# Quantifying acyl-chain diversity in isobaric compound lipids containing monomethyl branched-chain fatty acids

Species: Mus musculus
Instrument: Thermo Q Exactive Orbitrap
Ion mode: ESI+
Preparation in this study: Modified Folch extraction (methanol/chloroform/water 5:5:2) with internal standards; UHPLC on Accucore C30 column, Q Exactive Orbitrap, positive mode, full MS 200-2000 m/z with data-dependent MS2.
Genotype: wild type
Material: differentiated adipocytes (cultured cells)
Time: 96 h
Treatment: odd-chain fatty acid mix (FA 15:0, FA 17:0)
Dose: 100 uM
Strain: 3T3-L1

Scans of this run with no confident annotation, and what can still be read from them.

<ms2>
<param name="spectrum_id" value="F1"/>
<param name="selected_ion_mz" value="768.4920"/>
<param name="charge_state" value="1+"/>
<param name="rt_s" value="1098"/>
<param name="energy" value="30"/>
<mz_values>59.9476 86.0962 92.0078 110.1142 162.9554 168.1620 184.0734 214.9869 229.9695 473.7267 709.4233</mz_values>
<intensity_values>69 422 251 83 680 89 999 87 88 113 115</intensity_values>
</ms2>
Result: C40H76KNO8P+; most likely C40H76NO8P as [M+K]+. No structure assigned. Class: Glycerophospholipids. Another ion of the same compound would help confirm this. Estimated probability 0.72.
Peak assignments: 214.9869 C6H9KO4P+ | 162.9554 C2H5KO4P+ | 86.0962 C5H12N+

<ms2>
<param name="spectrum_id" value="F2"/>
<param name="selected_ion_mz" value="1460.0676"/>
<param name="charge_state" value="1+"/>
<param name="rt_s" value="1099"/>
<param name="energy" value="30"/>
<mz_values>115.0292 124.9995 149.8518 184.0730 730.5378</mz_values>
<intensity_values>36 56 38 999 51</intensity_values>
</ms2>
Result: Probably PC 32:2, C40H76NO8P, as [2M+H]+. Another ion of the same compound would help confirm this. Estimated probability 0.78.
Peak assignments: 184.0730 C5H15NO4P+ | 124.9995 C2H6O4P+

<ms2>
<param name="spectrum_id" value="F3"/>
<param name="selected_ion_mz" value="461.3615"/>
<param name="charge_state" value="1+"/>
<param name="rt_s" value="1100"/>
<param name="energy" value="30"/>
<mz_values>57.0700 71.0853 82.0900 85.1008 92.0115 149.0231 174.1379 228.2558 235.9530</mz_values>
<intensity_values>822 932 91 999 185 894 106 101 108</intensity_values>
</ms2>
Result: Tentatively CC(C)CCCCCCCCOC(=O)c1ccccc1C(=O)OCCCCCCCC(C)C or a related isomer (C29H48O4, [M+H]+). Class: Benzene and substituted derivatives. Estimated probability 0.51.
Candidates for C29H48O4 [M+H]+, with the chance of each: CC(C)CCCCCCCCOC(=O)c1ccccc1C(=O)OCCCCCCCC(C)C (0.16) | 1-O-decyl 2-O-undecyl benzene-1,2-dicarboxylate, CCCCCCCCCCCOC(=O)c1ccccc1C(=O)OCCCCCCCCCC (0.08) | CC(C)CCCCCCCCCCOC(=O)c1ccccc1C(=O)OCCCCCC(C)C (0.05) | 1-O-decyl 2-O-(9-methyldecyl) benzene-1,2-dicarboxylate, CCCCCCCCCCOC(=O)c1ccccc1C(=O)OCCCCCCCCC(C)C (0.04) | 2-O-(8-methylnonyl) 1-O-undecyl benzene-1,2-dicarboxylate, CCCCCCCCCCCOC(=O)c1ccccc1C(=O)OCCCCCCCC(C)C (0.03) | none of these (0.64)
Peak assignments: 149.0231 C8H5O3+ | 85.1008 C6H13+ | 71.0853 C5H11+ | 57.0700 C4H9+

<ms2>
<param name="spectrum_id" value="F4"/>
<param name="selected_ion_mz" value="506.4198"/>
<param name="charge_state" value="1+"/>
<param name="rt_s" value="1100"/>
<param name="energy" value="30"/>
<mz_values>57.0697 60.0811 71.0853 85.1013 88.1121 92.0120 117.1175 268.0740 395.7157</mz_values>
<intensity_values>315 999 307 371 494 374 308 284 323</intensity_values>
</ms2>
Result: Composition C31H56NO4+; not identified further. A better scan would help confirm this. Estimated probability 0.94.
Peak assignments: 85.1013 C6H13+ | 71.0853 C5H11+ | 57.0697 C4H9+

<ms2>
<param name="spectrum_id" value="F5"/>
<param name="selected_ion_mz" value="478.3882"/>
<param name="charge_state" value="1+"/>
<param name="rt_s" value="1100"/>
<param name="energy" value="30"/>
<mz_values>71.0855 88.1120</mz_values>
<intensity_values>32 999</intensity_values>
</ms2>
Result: Best ion formula, uncertain: C29H52NO4+. Estimated probability 0.74.
Peak assignments: 88.1120 C5H14N+

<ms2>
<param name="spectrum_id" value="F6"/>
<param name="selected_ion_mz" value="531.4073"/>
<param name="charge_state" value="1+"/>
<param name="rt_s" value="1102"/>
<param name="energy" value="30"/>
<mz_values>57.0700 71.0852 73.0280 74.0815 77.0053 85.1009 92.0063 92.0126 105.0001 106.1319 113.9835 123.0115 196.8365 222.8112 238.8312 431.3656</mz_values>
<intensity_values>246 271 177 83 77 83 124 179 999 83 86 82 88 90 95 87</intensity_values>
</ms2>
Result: Best ion formula, uncertain: C30H59O5S+. Estimated probability 0.66.
Candidates for C30H58O5S [M+H]+, with the chance of each: Didodecyl 3,3'-sulphinylbispropionate, CCCCCCCCCCCCOC(=O)CC[S+]([O-])CCC(=O)OCCCCCCCCCCCC (0.28) | CCCCCCCCCCCCOC(=O)CCSCCC(=O)OCCCCCCCCCCCCO (in silico) (0.03) | none of these (0.69)
Peak assignments: 123.0115 C3H7O3S+ | 105.0001 C3H5O2S+ | 85.1009 C6H13+ | 77.0053 C2H5OS+ | 73.0280 C3H5O2+ | 71.0852 C5H11+ | 57.0700 C4H9+

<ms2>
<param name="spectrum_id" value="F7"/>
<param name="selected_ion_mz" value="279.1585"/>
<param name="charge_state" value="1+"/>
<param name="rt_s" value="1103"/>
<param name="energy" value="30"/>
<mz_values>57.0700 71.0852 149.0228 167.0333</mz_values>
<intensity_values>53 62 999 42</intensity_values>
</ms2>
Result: [M+H]+ of C16H22O4; best candidate, uncertain: MEHP, CCCCC(CC)COC(=O)c1ccccc1C(=O)O. Class: Benzene and substituted derivatives. Estimated probability 0.67.
Candidates for C16H22O4 [M+H]+, with the chance of each: MEHP, CCCCC(CC)COC(=O)c1ccccc1C(=O)O (0.67) | Octyl hydrogen phthalate, CCCCCCCCOC(=O)c1ccccc1C(=O)O (0.04) | none of these (0.29)
Peak assignments: 167.0333 C8H7O4+ | 149.0228 C8H5O3+ | 71.0852 C5H11+ | 57.0700 C4H9+

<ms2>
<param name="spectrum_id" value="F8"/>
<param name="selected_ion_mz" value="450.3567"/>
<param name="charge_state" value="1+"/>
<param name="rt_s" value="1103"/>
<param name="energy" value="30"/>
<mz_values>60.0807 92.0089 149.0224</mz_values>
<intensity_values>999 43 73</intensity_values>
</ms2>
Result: Composition C27H48NO4+; not identified further. A better scan would help confirm this. Estimated probability 0.95.
Peak assignments: 149.0224 C8H5O3+ | 60.0807 C3H10N+

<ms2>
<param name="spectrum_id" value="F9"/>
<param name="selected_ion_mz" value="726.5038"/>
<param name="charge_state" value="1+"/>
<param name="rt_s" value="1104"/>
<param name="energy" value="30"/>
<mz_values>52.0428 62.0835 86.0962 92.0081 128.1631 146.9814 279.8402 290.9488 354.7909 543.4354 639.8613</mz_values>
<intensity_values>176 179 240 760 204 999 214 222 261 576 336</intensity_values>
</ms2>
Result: Composition C38H74NNaO8P+; not identified further. A better scan would help confirm this.

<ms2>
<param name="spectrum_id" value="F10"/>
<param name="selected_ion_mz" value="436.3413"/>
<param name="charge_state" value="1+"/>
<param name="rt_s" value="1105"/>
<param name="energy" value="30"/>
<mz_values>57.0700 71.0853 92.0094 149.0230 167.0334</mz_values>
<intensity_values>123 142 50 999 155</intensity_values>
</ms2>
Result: C26H46NO4+; most likely C26H42O4 as [M+NH4]+. No structure assigned. Class: Benzene and substituted derivatives. Estimated probability 0.93.
Candidates for C26H42O4 [M+NH4]+, with the chance of each: Dinonyl phthalate, CCCCCCCCCOC(=O)c1ccccc1C(=O)OCCCCCCCCC (0.11) | Octyl decyl phthalate, CCCCCCCCCCOC(=O)c1ccccc1C(=O)OCCCCCCCC (0.05) | 1-O-heptyl 2-O-undecyl benzene-1,2-dicarboxylate, CCCCCCCCCCCOC(=O)c1ccccc1C(=O)OCCCCCCC (0.04) | bis(2-ethylheptyl) benzene-1,2-dicarboxylate, CCCCCC(CC)COC(=O)c1ccccc1C(=O)OCC(CC)CCCCC (0.03) | none of these (0.77)
Peak assignments: 167.0334 C8H7O4+ | 149.0230 C8H5O3+ | 71.0853 C5H11+ | 57.0700 C4H9+

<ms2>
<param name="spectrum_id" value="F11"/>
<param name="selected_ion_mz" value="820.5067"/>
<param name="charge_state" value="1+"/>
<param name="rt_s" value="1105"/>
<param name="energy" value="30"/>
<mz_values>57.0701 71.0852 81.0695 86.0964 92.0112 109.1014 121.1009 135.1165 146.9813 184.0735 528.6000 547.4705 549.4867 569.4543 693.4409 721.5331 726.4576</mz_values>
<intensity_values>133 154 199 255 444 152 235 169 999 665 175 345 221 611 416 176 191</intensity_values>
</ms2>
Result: Small ions: 135.1165 C10H15+, 121.1009 C9H13+, 109.1014 C8H13+, 86.0964 C5H12N+, 81.0695 C6H9+, 71.0852 C5H11+, 57.0701 C4H9+.

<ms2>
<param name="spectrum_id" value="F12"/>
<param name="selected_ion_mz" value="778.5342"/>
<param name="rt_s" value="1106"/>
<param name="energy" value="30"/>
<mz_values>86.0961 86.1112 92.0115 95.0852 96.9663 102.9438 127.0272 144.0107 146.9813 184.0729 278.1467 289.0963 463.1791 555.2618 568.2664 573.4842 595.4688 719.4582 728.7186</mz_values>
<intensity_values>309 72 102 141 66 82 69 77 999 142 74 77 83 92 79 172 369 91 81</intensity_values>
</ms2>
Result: C42H78NNaO8P+; most likely C42H78NO8P as [M+Na]+. No structure assigned. Class: Glycerophospholipids. Estimated probability 0.84.
Peak assignments: 719.4582 C39H69NaO8P+ | 573.4842 C35H66NaO4+ | 289.0963 C14H19NaO3P+ | 146.9813 C2H5NaO4P+ | 95.0852 C7H11+ | 86.0961 C5H12N+

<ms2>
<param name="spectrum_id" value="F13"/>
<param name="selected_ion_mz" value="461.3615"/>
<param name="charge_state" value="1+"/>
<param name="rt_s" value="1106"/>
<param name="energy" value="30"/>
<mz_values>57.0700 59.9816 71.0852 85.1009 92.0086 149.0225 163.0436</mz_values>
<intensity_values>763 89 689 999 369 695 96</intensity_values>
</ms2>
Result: Tentatively CC(C)CCCCCCCCOC(=O)c1ccccc1C(=O)OCCCCCCCC(C)C or a related isomer (C29H48O4, [M+H]+). Class: Benzene and substituted derivatives. Estimated probability 0.51.
Candidates for C29H48O4 [M+H]+, with the chance of each: CC(C)CCCCCCCCOC(=O)c1ccccc1C(=O)OCCCCCCCC(C)C (0.16) | 1-O-decyl 2-O-undecyl benzene-1,2-dicarboxylate, CCCCCCCCCCCOC(=O)c1ccccc1C(=O)OCCCCCCCCCC (0.08) | CC(C)CCCCCCCCCCOC(=O)c1ccccc1C(=O)OCCCCCC(C)C (0.05) | 1-O-decyl 2-O-(9-methyldecyl) benzene-1,2-dicarboxylate, CCCCCCCCCCOC(=O)c1ccccc1C(=O)OCCCCCCCCC(C)C (0.04) | 2-O-(8-methylnonyl) 1-O-undecyl benzene-1,2-dicarboxylate, CCCCCCCCCCCOC(=O)c1ccccc1C(=O)OCCCCCCCC(C)C (0.03) | none of these (0.64)
Peak assignments: 149.0225 C8H5O3+ | 85.1009 C6H13+ | 71.0852 C5H11+ | 57.0700 C4H9+

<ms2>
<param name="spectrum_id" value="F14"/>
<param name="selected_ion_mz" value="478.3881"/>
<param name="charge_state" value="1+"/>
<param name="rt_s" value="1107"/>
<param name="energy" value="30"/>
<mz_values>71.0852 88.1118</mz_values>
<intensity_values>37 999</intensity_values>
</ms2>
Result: Best ion formula, uncertain: C29H52NO4+. Estimated probability 0.81.
Peak assignments: 88.1118 C5H14N+

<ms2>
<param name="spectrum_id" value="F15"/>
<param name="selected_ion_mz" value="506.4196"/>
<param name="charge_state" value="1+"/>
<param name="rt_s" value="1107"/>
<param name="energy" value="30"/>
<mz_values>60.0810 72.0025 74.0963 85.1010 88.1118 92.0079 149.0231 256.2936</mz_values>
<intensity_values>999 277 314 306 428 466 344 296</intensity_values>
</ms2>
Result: Best ion formula, uncertain: C31H56NO4+. A better scan would help confirm this. Estimated probability 0.72.
Peak assignments: 149.0231 C8H5O3+ | 85.1010 C6H13+

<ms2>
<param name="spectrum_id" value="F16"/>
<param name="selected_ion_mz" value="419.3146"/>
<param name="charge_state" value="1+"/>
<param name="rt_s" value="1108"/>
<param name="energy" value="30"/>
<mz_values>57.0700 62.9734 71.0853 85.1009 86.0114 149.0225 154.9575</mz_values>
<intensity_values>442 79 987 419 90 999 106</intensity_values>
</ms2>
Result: C26H43O4+; most likely C26H42O4 as [M+H]+. No structure assigned. Class: Benzene and substituted derivatives. Estimated probability 0.97.
Candidates for C26H42O4 [M+H]+, with the chance of each: Diisononyl phthalate, CC(C)CCCCCCOC(=O)c1ccccc1C(=O)OCCCCCCC(C)C (0.30) | Bis(3,5,5-trimethylhexyl) phthalate, CC(CCOC(=O)c1ccccc1C(=O)OCCC(C)CC(C)(C)C)CC(C)(C)C (0.05) | bis(2,4-dimethylheptyl) benzene-1,2-dicarboxylate, CCCC(C)CC(C)COC(=O)c1ccccc1C(=O)OCC(C)CC(C)CCC (0.03) | none of these (0.62)
Peak assignments: 149.0225 C8H5O3+ | 85.1009 C6H13+ | 71.0853 C5H11+ | 57.0700 C4H9+

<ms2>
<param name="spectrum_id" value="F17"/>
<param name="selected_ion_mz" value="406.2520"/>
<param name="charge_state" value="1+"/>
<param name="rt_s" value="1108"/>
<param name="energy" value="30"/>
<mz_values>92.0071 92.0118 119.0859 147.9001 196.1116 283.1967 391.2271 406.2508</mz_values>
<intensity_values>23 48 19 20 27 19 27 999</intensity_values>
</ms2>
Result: Best ion formula, uncertain: C30H32N+. A better scan would help confirm this.

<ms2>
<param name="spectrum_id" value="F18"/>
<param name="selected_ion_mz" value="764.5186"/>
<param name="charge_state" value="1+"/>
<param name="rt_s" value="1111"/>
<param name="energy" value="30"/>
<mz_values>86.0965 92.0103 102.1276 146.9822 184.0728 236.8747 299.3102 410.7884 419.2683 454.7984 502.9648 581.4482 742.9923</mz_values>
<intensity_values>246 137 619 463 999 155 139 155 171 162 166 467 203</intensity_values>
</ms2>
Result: Best ion formula, uncertain: C41H76NNaO8P+. Class: Glycerophospholipids. Estimated probability 0.77.
Peak assignments: 419.2683 C23H41NaO3P+ | 146.9822 C2H5NaO4P+ | 102.1276 C6H16N+ | 92.0103 C3H3NNaO+ | 86.0965 C5H12N+

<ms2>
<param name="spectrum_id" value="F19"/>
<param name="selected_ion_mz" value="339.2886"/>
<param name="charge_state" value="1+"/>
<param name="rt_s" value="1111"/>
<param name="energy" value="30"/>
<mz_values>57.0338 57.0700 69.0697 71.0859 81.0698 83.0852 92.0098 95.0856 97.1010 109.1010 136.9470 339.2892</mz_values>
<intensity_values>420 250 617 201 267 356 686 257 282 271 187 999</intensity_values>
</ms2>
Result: Composition C21H39O3+; not identified further. May be an in-source fragment. Estimated probability 1.00.
Peak assignments: 339.2892 C21H39O3+ (precursor) | 109.1010 C8H13+ | 97.1010 C7H13+ | 95.0856 C7H11+ | 83.0852 C6H11+ | 81.0698 C6H9+ | 71.0859 C5H11+ | 69.0697 C5H9+ | 57.0700 C4H9+ | 57.0338 C3H5O+
